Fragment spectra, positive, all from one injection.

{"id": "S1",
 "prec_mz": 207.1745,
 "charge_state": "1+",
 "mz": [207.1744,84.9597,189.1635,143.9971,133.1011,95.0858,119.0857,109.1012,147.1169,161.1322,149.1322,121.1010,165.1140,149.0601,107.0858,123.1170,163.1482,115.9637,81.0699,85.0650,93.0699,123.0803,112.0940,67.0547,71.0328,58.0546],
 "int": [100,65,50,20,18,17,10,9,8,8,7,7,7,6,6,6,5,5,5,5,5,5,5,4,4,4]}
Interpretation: The ion is C14H23O+. tR 4.6 min.
Peak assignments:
m/z 67.0547 C5H7+
m/z 81.0699 C6H9+
m/z 85.0650 C5H9O+
m/z 93.0699 C7H9+
m/z 95.0858 C7H11+
m/z 107.0858 C8H11+
m/z 109.1012 C8H13+
m/z 119.0857 C9H11+
m/z 121.1010 C9H13+
m/z 123.0803 C8H11O+
m/z 123.1170 C9H15+
m/z 133.1011 C10H13+
m/z 147.1169 C11H15+
m/z 149.1322 C11H17+
m/z 161.1322 C12H17+
m/z 163.1482 C12H19+
m/z 189.1635 C14H21+
m/z 207.1744 precursor

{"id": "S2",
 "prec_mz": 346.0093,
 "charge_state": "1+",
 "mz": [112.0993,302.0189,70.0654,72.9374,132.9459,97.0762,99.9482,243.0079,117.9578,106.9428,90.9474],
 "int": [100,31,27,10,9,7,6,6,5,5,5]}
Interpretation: Mass differences fit CO2 to 302.0189. Small ions: 97.0762 C5H9N2+, 70.0654 C4H8N+. No formula scored well. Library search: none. tR 6.6 min.

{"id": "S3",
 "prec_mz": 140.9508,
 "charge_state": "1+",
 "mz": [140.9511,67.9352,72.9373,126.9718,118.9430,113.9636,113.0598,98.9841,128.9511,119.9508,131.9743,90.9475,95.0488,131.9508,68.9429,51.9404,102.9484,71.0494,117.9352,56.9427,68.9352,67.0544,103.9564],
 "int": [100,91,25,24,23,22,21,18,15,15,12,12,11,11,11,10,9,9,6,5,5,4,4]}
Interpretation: Reads as inorganic or metal-containing ion. tR 0.6 min.

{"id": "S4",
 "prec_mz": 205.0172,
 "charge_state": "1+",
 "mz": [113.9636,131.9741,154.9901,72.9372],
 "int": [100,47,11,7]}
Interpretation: Reads as inorganic or metal-containing ion. tR 5.1 min.

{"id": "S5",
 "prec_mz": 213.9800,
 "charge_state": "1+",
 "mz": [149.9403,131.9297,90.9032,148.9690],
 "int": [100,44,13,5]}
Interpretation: Reads as inorganic or metal-containing ion. tR 6.6 min.

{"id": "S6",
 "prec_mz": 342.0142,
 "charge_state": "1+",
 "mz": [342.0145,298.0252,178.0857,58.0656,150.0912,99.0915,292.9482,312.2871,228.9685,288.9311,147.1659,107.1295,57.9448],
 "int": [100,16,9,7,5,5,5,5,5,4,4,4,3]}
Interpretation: Mass differences fit CO2 to 298.0252. Small ions: 99.0915 C5H11N2+, 58.0656 C3H8N+. No formula scored well. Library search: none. tR 0.5 min.

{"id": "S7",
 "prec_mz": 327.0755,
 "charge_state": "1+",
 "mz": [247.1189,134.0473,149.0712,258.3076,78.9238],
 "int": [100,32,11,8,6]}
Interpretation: Ion formula probably C12H15N4O5S+. tR 1.4 min.
Peak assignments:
m/z 134.0473 C7H6N2O+•
m/z 149.0712 C8H9N2O+
m/z 247.1189 C12H15N4O2+

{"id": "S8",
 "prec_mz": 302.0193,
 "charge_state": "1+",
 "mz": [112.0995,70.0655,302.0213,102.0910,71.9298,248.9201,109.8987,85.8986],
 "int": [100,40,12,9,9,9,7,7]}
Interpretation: Small ions: 70.0655 C4H8N+. No formula scored well. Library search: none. tR 1.7 min.

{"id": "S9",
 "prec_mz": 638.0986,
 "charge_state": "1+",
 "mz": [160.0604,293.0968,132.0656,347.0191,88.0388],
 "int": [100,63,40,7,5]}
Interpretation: Small ions: 160.0604 C6H10NO4+, 132.0656 C5H10NO3+. No formula scored well. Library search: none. tR 0.5 min.

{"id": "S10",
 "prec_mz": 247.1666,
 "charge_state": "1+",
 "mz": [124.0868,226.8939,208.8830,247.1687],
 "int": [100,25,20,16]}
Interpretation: Ion formula probably C12H19N6+. Another ion of the same compound would help confirm this. tR 6.6 min.
Peak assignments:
m/z 124.0868 C6H10N3+
m/z 247.1687 precursor

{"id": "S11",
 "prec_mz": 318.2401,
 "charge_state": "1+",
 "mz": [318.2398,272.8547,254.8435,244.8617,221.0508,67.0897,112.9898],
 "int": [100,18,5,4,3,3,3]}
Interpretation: The ion is C18H33NNaO2+. Another ion of the same compound would help confirm this. tR 6.2 min.

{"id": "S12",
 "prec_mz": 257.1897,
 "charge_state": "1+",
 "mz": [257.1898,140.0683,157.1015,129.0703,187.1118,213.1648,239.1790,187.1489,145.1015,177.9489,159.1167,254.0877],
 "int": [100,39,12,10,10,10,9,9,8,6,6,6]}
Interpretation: The ion is C18H25O+. tR 6.6 min.
Peak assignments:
m/z 129.0703 C10H9+
m/z 145.1015 C11H13+
m/z 157.1015 C12H13+
m/z 159.1167 C12H15+
m/z 187.1118 C13H15O+
m/z 187.1489 C14H19+
m/z 239.1790 C18H23+
m/z 257.1898 precursor

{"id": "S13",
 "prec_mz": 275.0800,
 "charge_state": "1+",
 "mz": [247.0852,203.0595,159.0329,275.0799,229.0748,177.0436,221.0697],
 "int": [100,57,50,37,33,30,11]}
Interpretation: Reads as metal adduct ion. tR 1.8 min.

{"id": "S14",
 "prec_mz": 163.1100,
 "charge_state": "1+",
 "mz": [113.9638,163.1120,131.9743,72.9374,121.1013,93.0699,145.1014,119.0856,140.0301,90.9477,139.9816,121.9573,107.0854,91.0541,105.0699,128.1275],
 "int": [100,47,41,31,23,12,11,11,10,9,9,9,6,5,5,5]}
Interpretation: Small ions: 145.1014 C11H13+, 121.1013 C9H13+, 119.0856 C9H11+, 107.0854 C8H11+, 105.0699 C8H9+, 93.0699 C7H9+, 91.0541 C7H7+. No formula scored well. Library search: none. tR 3.6 min.

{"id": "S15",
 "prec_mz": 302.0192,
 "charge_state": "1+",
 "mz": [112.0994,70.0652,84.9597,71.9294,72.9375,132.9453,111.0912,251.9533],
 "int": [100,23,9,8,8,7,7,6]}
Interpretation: Small ions: 70.0652 C4H8N+. No formula scored well. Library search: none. tR 5.9 min.

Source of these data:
Species: Mus musculus
Mass spectrometer: Q Exactive
Time: day 64
Setting: normal light:dark cycle
Strain: C57BL/6N
Material: blood plasma
Treatment: heat-killed Mycobacterium vaccae immunization
Method: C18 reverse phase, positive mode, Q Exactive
Latitude and longitude as deposited: 40.10 N, 107.25 W
Social defeat: yes
Data set: ONR Primary - plasma
Repository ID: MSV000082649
